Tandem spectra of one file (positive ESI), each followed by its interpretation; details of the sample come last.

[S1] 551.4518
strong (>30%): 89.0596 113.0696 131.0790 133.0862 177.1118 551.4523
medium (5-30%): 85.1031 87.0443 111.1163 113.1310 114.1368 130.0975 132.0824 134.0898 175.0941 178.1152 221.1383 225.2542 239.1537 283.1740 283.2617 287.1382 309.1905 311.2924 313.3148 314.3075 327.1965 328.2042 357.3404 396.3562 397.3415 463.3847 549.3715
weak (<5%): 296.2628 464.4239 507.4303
Ion C30H63O8+, likely [M+H]+ of C30H62O8; structure open. It comes off at 466 s.

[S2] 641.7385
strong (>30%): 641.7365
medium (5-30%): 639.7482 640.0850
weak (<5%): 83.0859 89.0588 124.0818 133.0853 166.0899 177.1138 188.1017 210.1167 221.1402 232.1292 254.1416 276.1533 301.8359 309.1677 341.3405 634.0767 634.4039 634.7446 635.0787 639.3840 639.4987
Small ions: 89.0588 C4H9O2+, 83.0859 C6H11+. Possible markers: 89.0588 (polyethylene glycol unit). It comes off at 466 s.

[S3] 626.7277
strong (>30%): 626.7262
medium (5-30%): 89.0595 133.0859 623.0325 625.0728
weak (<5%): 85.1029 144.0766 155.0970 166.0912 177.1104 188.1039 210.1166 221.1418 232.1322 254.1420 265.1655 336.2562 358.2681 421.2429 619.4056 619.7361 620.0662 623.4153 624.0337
Small ions: 144.0766 C5H10N3O2+, 133.0859 C6H13O3+, 89.0595 C4H9O2+. Possible markers: 133.0859 (polyethylene glycol unit), 89.0595 (polyethylene glycol unit). It comes off at 466 s.
